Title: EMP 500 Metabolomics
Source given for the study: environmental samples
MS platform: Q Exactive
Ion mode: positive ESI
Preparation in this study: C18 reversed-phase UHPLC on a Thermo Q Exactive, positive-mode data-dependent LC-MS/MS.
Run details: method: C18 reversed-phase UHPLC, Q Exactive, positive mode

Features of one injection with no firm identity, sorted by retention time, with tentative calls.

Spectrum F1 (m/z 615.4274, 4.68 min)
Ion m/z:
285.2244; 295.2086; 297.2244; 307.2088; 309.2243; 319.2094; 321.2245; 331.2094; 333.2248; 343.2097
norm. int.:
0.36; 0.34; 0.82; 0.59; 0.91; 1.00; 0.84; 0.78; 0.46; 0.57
No annotation.

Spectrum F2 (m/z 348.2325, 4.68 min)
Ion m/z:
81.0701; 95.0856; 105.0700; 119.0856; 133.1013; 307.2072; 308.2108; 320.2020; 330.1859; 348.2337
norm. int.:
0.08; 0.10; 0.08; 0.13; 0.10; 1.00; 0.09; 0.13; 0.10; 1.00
Precursor loses C2H4 to 320.2020. Formula candidates: C24H30NO+ 0.69. Assuming C24H30NO+: fragments: 320.2020 C22H26NO+, 307.2072 C22H27O+, 133.1013 C10H13+, 119.0856 C9H11+, 105.0700 C8H9+, 95.0856 C7H11+, 81.0701 C6H9+.

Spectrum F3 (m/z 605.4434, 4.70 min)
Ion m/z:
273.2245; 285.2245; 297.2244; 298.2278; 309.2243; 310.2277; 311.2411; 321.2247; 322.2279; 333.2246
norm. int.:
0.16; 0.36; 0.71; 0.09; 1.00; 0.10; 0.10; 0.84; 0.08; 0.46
No confident match or formula.

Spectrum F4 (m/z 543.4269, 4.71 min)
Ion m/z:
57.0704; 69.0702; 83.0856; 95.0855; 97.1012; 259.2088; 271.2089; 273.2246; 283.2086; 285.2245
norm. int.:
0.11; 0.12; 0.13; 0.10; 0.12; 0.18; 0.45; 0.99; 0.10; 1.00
By mass alone: 97.1012 C7H13+, 95.0855 C7H11+, 83.0856 C6H11+, 69.0702 C5H9+, 57.0704 C4H9+. Formula candidates: C32H63O2S2+ 0.14.

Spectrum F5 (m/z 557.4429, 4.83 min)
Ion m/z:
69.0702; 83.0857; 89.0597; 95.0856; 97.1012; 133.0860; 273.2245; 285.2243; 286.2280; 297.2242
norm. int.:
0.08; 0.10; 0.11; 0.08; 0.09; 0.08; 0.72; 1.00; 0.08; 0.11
By mass alone: 97.1012 C7H13+, 95.0856 C7H11+, 89.0597 C4H9O2+, 83.0857 C6H11+, 69.0702 C5H9+. Formula candidates: C33H65O2S2+ 0.12.

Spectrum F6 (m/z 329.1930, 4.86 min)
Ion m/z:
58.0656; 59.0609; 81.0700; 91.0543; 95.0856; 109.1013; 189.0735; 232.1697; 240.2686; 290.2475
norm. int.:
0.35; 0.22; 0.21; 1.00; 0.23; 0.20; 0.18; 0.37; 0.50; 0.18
By mass alone: 109.1013 C8H13+, 95.0856 C7H11+, 91.0543 C7H7+, 81.0700 C6H9+, 59.0609 C2H7N2+, 58.0656 C3H8N+.

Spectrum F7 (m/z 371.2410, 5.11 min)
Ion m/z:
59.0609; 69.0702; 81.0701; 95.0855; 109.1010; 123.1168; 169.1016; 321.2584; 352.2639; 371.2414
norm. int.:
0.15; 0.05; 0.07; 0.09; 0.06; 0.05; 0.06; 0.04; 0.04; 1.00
By mass alone: 169.1016 C13H13+, 123.1168 C9H15+, 109.1010 C8H13+, 95.0855 C7H11+, 81.0701 C6H9+, 69.0702 C5H9+, 59.0609 C2H7N2+.

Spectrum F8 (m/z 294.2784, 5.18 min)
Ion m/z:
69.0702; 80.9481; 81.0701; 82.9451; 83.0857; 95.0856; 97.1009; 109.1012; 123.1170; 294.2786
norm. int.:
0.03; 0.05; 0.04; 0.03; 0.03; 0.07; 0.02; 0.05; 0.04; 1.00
Tentative composition C19H36NO+. This ion alone may not settle the call.
Assigned peaks: 69.0702 = C5H9+; 81.0701 = C6H9+; 83.0857 = C6H11+; 95.0856 = C7H11+; 97.1009 = C7H13+; 109.1012 = C8H13+; 123.1170 = C9H15+; 294.2786 = C19H36NO+ precursor
